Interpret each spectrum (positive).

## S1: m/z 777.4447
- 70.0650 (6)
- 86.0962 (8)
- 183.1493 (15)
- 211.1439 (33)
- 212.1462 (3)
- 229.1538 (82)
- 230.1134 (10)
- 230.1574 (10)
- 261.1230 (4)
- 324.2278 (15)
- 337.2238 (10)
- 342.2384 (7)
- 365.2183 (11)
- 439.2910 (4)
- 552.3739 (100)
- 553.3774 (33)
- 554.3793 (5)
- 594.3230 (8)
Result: Low-mass fragments fit 86.0962 C5H12N+, 70.0650 C4H8N+. Formula: undetermined. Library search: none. It comes off at 5.2 min.

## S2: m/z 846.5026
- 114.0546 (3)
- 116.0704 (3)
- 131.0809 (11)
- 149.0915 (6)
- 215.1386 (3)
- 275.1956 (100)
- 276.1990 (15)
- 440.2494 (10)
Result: Low-mass fragments fit 149.0915 C5H13N2O3+, 131.0809 C5H11N2O2+. Formula: undetermined. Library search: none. It comes off at 5.2 min.

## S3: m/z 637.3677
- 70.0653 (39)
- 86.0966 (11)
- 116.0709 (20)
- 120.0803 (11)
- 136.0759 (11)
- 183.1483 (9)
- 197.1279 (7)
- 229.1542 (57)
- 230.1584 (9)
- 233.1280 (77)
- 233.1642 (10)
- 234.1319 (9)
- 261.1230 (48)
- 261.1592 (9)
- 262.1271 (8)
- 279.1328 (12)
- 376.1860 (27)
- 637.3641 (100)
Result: Low-mass fragments fit 136.0759 C8H10NO+, 120.0803 C8H10N+, 116.0709 C5H10NO2+, 86.0966 C5H12N+, 70.0653 C4H8N+. Possible markers: 70.0653 (proline immonium). Formula: undetermined. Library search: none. It comes off at 6.0 min.

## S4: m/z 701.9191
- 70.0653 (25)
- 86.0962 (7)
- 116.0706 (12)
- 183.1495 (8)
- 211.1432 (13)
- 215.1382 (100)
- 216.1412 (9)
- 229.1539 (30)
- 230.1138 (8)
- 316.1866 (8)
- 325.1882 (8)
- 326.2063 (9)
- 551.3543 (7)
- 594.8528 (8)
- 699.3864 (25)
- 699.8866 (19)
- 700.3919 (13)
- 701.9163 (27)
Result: Low-mass fragments fit 116.0706 C5H10NO2+, 86.0962 C5H12N+, 70.0653 C4H8N+. Possible markers: 70.0653 (proline immonium). Formula: undetermined. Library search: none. It comes off at 6.2 min.

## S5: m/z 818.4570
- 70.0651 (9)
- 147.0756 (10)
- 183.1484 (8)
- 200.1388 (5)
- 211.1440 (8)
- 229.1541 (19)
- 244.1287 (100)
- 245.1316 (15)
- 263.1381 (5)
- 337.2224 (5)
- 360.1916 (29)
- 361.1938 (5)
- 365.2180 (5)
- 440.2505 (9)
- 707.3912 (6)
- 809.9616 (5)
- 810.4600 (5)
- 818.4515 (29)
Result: Low-mass fragments fit 147.0756 C5H11N2O3+, 70.0651 C4H8N+. Formula: undetermined. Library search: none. It comes off at 6.8 min.

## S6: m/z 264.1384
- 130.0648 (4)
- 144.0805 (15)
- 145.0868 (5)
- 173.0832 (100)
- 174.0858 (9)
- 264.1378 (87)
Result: Ion formula probably C18H18NO+. It comes off at 7.2 min.
Ranked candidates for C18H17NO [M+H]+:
  3-methyl-2-(2-phenylethyl)-1H-quinolin-4-one, Cc1c(CCc2ccccc2)[nH]c2ccccc2c1=O, p=0.30
  none of these, p=0.70
Peak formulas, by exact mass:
  m/z 130.0648 C9H8N+
  m/z 144.0805 C10H10N+
  m/z 173.0832 C11H11NO+•
  m/z 264.1378 C18H18NO+ precursor

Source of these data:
Sample origin: Burkholderia
Instrument: impact
Strain: Burkholderia ambifaria H14274
Extract: solid-phase extraction
Medium: LB
Time: 24 h
Data set: Burkholderia trimethoprim LB
